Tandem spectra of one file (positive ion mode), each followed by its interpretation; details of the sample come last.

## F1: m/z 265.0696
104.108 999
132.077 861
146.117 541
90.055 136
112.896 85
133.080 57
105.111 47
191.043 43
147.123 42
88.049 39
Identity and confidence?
Ion formula C9H14KN4O3+; adduct and structure open. Another ion of the same compound would help confirm this. tR 13 s.

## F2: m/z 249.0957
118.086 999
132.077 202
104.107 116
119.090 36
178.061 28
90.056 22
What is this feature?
[M+Na]+ of C9H14N4O3, probably Carnosine, NCCC(=O)NC(Cc1cnc[nH]1)C(=O)O. Class: Peptidomimetics. Another ion of the same compound would help confirm this. (p = 0.79). tR 14 s.
Peaks: 132.077 C4H10N3O2+; 118.086 C5H12NO2+

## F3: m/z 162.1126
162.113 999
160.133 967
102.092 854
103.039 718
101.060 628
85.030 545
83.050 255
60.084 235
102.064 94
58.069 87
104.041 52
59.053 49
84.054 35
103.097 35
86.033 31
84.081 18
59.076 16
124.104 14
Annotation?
Ion formula C7H16NO3+; adduct and structure open. Class: Organonitrogen compounds. (p = 1.00). tR 16 s.
Peaks: 162.113 C7H16NO3+ (precursor); 103.039 C4H7O3+ loss of C3H9N; 102.092 C5H12NO+ loss of C2H4O2; 101.060 C5H9O2+ loss of C2H7NO; 85.030 C4H5O2+ loss of C3H11NO; 83.050 C5H7O+ loss of C2H9NO2

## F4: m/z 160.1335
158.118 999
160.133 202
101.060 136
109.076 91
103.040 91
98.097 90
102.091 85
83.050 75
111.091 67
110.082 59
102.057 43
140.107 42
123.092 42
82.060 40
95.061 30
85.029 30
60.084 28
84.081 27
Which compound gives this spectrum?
Ion formula C8H18NO2+; adduct and structure open. tR 18 s.

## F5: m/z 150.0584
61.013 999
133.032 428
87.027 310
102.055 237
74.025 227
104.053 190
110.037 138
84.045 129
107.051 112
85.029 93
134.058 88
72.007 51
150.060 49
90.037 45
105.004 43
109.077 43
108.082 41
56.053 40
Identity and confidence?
Ion formula C5H12NO2S+; adduct and structure open. This scan alone may not settle the call. tR 18 s.

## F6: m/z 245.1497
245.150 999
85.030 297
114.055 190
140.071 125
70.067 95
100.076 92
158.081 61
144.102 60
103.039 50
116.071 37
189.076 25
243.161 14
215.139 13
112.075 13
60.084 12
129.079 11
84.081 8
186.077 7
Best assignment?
Ion formula C11H21N2O4+; adduct and structure open. (p = 0.98). tR 18 s.
Peaks: 245.150 C11H21N2O4+ (precursor); 215.139 C10H19N2O3+ loss of CH2O; 158.081 C7H12NO3+ loss of C4H9NO; 144.102 C7H14NO2+; 140.071 C7H10NO2+; 116.071 C5H10NO2+; 114.055 C5H8NO2+; 103.039 C4H7O3+; 100.076 C5H10NO+

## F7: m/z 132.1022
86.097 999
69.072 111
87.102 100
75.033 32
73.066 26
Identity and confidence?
Tentatively Leucine, CC(C)CC(N)C(=O)O or a related isomer (C6H13NO2, [M+H]+). Class: Carboxylic acids and derivatives. (p = 0.56). tR 19 s.
Possible structures for C6H13NO2 [M+H]+ (probability): Leucine, CC(C)CC(N)C(=O)O 56%; Isoleucine, CCC(C)C(N)C(=O)O 8%; none of these 36%
Peaks: 86.097 C5H12N+ loss of CH2O2

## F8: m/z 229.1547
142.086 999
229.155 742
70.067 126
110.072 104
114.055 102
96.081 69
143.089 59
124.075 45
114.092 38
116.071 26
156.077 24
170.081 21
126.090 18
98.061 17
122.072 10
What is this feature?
Tentatively Tmap, CC(C(=O)N1CCCC1C(=O)[O-])[N+](C)(C)C (C11H21N2O3, [M]+). (p = 0.68). tR 22 s.
Possible structures (probability): Tmap, CC(C(=O)N1CCCC1C(=O)[O-])[N+](C)(C)C as [M]+ 68%; C[N+](C)(C)CCC(=O)N1CCCC1C(=O)O as [M]+ (in silico) 3%; none of these 29%
Peaks: 229.155 C11H21N2O3+ (precursor); 142.086 C7H12NO2+ loss of C4H9NO; 124.075 C7H10NO+; 114.055 C5H8NO2+; 96.081 C6H10N+

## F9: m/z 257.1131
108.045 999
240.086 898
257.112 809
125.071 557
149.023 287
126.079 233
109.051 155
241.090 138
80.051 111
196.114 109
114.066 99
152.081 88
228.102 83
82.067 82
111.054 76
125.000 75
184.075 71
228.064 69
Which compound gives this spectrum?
Losses from the precursor: NH3 to 240.086, C5H8O4 to 125.071. Candidate ion formulas, none certain: C11H17N2O5+ (score 0.95, explains 56%). If right, neutral C11H16N2O5, [M+H]+. Under C11H17N2O5+: peaks explained: 240.086 C11H14NO5+, 149.023 C8H5O3+, 125.071 C6H9N2O+, 108.045 C6H6NO+, 80.051 C5H6N+. tR 23 s.

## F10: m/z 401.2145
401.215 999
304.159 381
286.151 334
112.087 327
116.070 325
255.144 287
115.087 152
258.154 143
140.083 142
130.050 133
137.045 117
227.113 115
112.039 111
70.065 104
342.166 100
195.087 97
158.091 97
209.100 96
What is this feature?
C16H29N6O6+; most likely C16H28N6O6 as [M+H]+. No structure assigned. Class: Polypeptides. (p = 0.95). tR 25 s.
Peaks: 401.215 C16H29N6O6+ (precursor); 342.166 C15H24N3O6+ loss of CH5N3; 286.151 C11H20N5O4+; 195.087 C7H15O6+; 140.083 C6H10N3O+; 137.045 C4H9O5+; 130.050 C5H8NO3+; 116.070 C5H10NO2+; 115.087 C5H11N2O+; 112.087 C5H10N3+; 112.039 C5H6NO2+; 70.065 C4H8N+

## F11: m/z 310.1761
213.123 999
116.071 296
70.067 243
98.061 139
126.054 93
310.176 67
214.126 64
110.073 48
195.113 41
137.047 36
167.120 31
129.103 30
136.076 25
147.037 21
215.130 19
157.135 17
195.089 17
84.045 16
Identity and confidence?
[M+H]+ of C15H23N3O4; probably Pro-Pro-Pro, O=C(O)C1CCCN1C(=O)C1CCCN1C(=O)C1CCCN1 or a near isomer. Class: Polypeptides. (p = 0.76). tR 25 s.
Possible structures for C15H23N3O4 [M+H]+ (probability): Pro-Pro-Pro, O=C(O)C1CCCN1C(=O)C1CCCN1C(=O)C1CCCN1 76%; none of these 24%
Peaks: 310.176 C15H24N3O4+ (precursor); 213.123 C10H17N2O3+ loss of C5H7NO; 195.113 C10H15N2O2+; 126.054 C6H8NO2+; 116.071 C5H10NO2+; 98.061 C5H8NO+

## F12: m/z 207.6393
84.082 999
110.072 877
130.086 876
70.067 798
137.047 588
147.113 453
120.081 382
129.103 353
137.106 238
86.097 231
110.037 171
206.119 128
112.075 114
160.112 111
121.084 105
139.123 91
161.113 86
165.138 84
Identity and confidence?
No confident match or formula. tR 26 s.

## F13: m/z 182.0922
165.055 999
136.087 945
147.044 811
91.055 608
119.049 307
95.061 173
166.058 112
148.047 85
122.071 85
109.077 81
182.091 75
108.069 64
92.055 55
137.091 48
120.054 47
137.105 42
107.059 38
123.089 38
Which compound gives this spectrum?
Ion formula probably C8H12N3O2+. tR 27 s.

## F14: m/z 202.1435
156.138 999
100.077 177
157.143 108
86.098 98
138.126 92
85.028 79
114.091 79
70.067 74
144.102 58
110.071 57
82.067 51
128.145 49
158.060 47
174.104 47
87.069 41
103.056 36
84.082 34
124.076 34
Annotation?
C10H20NO3+; most likely C10H19NO3 as [M+H]+. No structure assigned. Class: Carboxylic acids and derivatives. This scan alone may not settle the call. (p = 0.83). tR 35 s.
Possible structures for C10H19NO3 [M+H]+ (probability): CC(=O)C(C)NC(CC(C)C)C(=O)O (in silico) 14%; 4-methyl-2-(2-oxobutylamino)pentanoic acid, CCC(=O)CNC(CC(C)C)C(=O)O 5%; none of these 81%
Peaks: 156.138 C9H18NO+ loss of CH2O2; 144.102 C7H14NO2+ loss of C3H6O; 114.091 C6H12NO+ loss of C4H8O2; 100.077 C5H10NO+; 85.028 C4H5O2+

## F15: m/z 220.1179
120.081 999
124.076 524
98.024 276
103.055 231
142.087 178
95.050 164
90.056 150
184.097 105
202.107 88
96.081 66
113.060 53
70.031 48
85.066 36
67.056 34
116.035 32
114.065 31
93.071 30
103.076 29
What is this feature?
[M+H]+ of C9H17NO5, probably pantothenic acid, CC(C)(CO)C(O)C(=O)NCCC(=O)O. (p = 0.88). tR 36 s.
Possible structures for C9H17NO5 [M+H]+ (probability): pantothenic acid, CC(C)(CO)C(O)C(=O)NCCC(=O)O 88%; none of these 12%
Peaks: 202.107 C9H16NO4+ loss of H2O; 184.097 C9H14NO3+ loss of 2 H2O; 142.087 C7H12NO2+ loss of C2H6O3; 124.076 C7H10NO+ loss of C2H8O4; 120.081 C8H10N+; 113.060 C6H9O2+; 103.055 C8H7+; 98.024 C4H4NO2+; 96.081 C6H10N+; 95.050 C6H7O+; 90.056 C3H8NO2+

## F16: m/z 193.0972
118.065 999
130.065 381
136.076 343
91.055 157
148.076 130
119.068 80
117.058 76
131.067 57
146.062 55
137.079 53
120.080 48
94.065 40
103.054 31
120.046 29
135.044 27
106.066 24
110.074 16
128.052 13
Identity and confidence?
[M+H]+ of C10H12N2O2, probably N-(2-acetylphenyl)-2-aminoacetamide, CC(=O)c1ccccc1NC(=O)CN. (p = 0.77). tR 37 s.
Possible structures for C10H12N2O2 [M+H]+ (probability): N-(2-acetylphenyl)-2-aminoacetamide, CC(=O)c1ccccc1NC(=O)CN 77%; none of these 23%
Peaks: 148.076 C9H10NO+ loss of CH3NO; 136.076 C8H10NO+ (piece *Nc1ccccc1C(C)=O); 130.065 C9H8N+ loss of CH5NO2; 118.065 C8H8N+ loss of C2H5NO2; 94.065 C6H8N+ loss of C4H5NO2; 91.055 C7H7+

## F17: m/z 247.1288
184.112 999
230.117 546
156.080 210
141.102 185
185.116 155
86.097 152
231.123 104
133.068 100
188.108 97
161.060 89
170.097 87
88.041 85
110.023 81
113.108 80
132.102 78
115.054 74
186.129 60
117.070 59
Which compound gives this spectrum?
Ion formula C10H19N2O5+; adduct and structure open. Some main peaks are unassigned, so the spectrum may be mixed. tR 40 s.

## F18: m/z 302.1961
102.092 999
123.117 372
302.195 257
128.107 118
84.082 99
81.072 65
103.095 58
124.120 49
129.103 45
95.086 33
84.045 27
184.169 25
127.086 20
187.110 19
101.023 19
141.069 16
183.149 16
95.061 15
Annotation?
Tentatively CC1(C)CC(OC(=O)CCC(=O)O)CC(C)(C)N1CCO (C15H27NO5, [M+H]+). (p = 0.65). tR 48 s.
Possible structures for C15H27NO5 [M+H]+ (probability): CC1(C)CC(OC(=O)CCC(=O)O)CC(C)(C)N1CCO 65%; CC1(C)CC(O)CC(C)(C)N1CCOC(=O)CCC(=O)O 5%; CCON1C(C)(C)CC(OC(=O)CCC(=O)O)CC1(C)C 4%; CC(O)N1C(C)(C)CC(OC(=O)CCC(=O)O)CC1(C)C 3%; none of these 23%
Peaks: 302.195 C15H28NO5+ (precursor); 128.107 C7H14NO+; 123.117 C9H15+; 102.092 C5H12NO+

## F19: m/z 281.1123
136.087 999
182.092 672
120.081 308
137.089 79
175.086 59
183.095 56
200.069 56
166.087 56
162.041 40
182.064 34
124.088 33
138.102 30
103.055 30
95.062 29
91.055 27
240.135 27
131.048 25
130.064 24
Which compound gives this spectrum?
Ion formula C13H17N2O5+; adduct and structure open. tR 60 s.

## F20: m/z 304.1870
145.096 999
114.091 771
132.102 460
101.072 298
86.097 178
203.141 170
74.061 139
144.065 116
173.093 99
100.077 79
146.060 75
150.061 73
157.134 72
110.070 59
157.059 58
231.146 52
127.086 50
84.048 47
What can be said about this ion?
C13H26N3O5+; most likely C13H25N3O5 as [M+H]+. No structure assigned. (p = 0.86). tR 65 s.
Possible structures for C13H25N3O5 [M+H]+ (probability): Thr-Ala-Leu, CC(C)CC(NC(=O)C(C)NC(=O)C(N)C(C)O)C(=O)O 10%; Thr-Ala-Ile, CCC(C)C(NC(=O)C(C)NC(=O)C(N)C(C)O)C(=O)O 10%; none of these 80%
Peaks: 203.141 C9H19N2O3+; 173.093 C7H13N2O3+; 157.134 C8H17N2O+; 146.060 C9H8NO+; 132.102 C6H14NO2+; 114.091 C6H12NO+; 101.072 C4H9N2O+; 100.077 C5H10NO+; 86.097 C5H12N+; 74.061 C3H8NO+

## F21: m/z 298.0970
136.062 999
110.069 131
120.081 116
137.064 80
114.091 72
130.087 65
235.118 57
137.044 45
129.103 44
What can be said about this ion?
[M+H]+ of C11H15N5O3S; probably 5'-methylthioadenosine, CSCC1OC(n2cnc3c(N)ncnc32)C(O)C1O or a near isomer. Class: 5'-deoxyribonucleosides. (p = 0.74). tR 68 s.
Possible structures for C11H15N5O3S [M+H]+ (probability): 5'-methylthioadenosine, CSCC1OC(n2cnc3c(N)ncnc32)C(O)C1O 37%; none of these 63%
Peaks: 235.118 C11H15N4O2+ loss of HNOS; 136.062 C5H6N5+; 130.087 C6H12NO2+; 129.103 C6H13N2O+; 120.081 C8H10N+; 114.091 C6H12NO+

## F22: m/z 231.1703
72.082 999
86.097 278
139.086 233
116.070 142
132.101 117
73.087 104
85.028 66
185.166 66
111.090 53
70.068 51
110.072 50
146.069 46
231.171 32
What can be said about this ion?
Ion formula C11H23N2O3+; adduct and structure open. This scan alone may not settle the call. Some main peaks are unassigned, so the spectrum may be mixed. tR 72 s.

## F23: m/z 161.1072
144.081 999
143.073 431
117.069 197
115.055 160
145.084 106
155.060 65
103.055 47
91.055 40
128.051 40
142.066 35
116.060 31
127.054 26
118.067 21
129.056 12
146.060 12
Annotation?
[M+H]+ of C10H12N2, probably Tryptamine, NCCc1c[nH]c2ccccc12. Class: Indoles and derivatives. (p = 0.83). tR 73 s.
Possible structures for C10H12N2 [M+H]+ (probability): Tryptamine, NCCc1c[nH]c2ccccc12 83%; none of these 17%
Peaks: 144.081 C10H10N+ loss of NH3; 143.073 C10H9N+•; 115.055 C9H7+ loss of CH6N2; 103.055 C8H7+ loss of C2H6N2

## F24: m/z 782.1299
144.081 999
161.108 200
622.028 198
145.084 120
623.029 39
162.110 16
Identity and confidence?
Fragments with one fitting formula: 161.108 C10H13N2+, 144.081 C10H10N+. tR 74 s.

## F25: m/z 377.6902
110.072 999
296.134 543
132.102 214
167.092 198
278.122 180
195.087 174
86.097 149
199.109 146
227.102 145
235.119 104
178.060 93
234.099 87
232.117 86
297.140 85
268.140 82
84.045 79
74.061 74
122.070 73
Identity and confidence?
Fragments with one fitting formula: 86.097 C5H12N+, 84.045 C4H6NO+. tR 97 s.

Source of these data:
Source given for the study: food metagenome
Mass spectrometer: maXis
Material: food and beverage
Extract: ethanol
Method: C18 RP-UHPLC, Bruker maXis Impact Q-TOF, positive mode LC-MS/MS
Project: Global Foodomics dataset 3500
Tags: food
Repository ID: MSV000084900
